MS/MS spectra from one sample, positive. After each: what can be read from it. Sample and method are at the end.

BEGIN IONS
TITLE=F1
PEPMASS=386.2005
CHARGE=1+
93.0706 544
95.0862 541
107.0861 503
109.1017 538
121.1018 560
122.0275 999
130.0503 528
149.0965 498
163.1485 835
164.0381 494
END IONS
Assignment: Best ion formula, uncertain: C19H32NO5S+. Estimated probability 0.57. Elutes at 858 s.
Assigned peaks: 164.0381 = C5H10NO3S+ | 163.1485 = C12H19+ | 149.0965 = C10H13O+ | 130.0503 = C5H8NO3+ | 122.0275 = C3H8NO2S+ | 121.1018 = C9H13+ | 109.1017 = C8H13+ | 107.0861 = C8H11+ | 95.0862 = C7H11+ | 93.0706 = C7H9+

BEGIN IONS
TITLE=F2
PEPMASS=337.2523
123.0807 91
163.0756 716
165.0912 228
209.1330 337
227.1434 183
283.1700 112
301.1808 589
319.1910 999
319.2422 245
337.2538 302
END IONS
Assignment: Best ion formula, uncertain: C24H33O+. This ion alone may not settle the call. Some main peaks are unassigned, so the spectrum may be mixed. Elutes at 853 s.

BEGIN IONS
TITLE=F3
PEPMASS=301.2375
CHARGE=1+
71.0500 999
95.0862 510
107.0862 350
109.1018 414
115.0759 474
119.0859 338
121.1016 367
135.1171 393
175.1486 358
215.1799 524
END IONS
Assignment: Best ion formula, uncertain: C17H33O4+. Estimated probability 0.83. Elutes at 844 s.
Assigned peaks: 215.1799 = C16H23+ (loss of CH10O4) | 135.1171 = C10H15+ | 121.1016 = C9H13+ | 119.0859 = C9H11+ | 115.0759 = C6H11O2+ | 109.1018 = C8H13+ | 107.0862 = C8H11+ | 95.0862 = C7H11+ | 71.0500 = C4H7O+

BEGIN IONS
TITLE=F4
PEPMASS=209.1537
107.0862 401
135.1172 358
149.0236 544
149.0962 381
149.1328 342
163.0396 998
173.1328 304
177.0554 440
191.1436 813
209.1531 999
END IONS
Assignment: Composition C13H21O2+; not identified further. Estimated probability 0.99. Elutes at 853 s.
Assigned peaks: 209.1531 = C13H21O2+ (precursor) | 191.1436 = C13H19O+ (loss of H2O) | 173.1328 = C13H17+ (loss of 2 H2O) | 149.1328 = C11H17+ (loss of C2H4O2) | 149.0962 = C10H13O+ (loss of C3H8O) | 135.1172 = C10H15+ (loss of C3H6O2) | 107.0862 = C8H11+

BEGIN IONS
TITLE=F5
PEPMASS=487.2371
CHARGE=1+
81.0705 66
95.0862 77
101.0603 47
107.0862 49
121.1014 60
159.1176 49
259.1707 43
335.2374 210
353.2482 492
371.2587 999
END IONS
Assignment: Best ion formula, uncertain: C24H39O8S+. Elutes at 856 s.

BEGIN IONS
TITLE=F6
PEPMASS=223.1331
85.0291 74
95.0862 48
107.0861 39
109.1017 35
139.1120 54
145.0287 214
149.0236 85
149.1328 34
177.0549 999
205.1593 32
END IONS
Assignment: Best ion formula, uncertain: C13H19O3+. Some main peaks are unassigned, so the spectrum may be mixed. Elutes at 844 s.

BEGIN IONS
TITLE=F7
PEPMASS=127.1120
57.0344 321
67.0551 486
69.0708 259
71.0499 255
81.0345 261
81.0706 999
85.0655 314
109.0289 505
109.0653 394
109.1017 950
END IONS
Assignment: Ion C8H15O+, likely [M+H]+ of C8H14O; structure open. Estimated probability 0.86. Elutes at 852 s.
Assigned peaks: 109.1017 = C8H13+ (loss of H2O) | 85.0655 = C5H9O+ (loss of C3H6) | 81.0706 = C6H9+ (loss of C2H6O) | 71.0499 = C4H7O+ (loss of C4H8) | 69.0708 = C5H9+ (loss of C3H6O) | 67.0551 = C5H7+ (loss of C3H8O) | 57.0344 = C3H5O+ (loss of C5H10)

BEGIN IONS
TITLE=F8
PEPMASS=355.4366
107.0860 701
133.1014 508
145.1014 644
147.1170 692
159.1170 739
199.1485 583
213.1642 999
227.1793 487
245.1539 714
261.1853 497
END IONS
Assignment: Low-mass fragments fit 147.1170 C11H15+, 145.1014 C11H13+, 133.1014 C10H13+, 107.0860 C8H11+. Elutes at 853 s.

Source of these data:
Sample origin: Mus musculus
Instrument: Q-Exactive
Preparation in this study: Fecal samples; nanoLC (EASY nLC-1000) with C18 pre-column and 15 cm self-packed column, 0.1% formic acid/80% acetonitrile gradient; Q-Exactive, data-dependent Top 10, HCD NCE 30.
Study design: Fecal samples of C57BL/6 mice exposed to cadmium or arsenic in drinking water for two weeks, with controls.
Material: feces
Time: 2 weeks exposure
Method: nanoLC Q-Exactive positive DDA
Strain: C57BL/6
Medium: drinking water
Title: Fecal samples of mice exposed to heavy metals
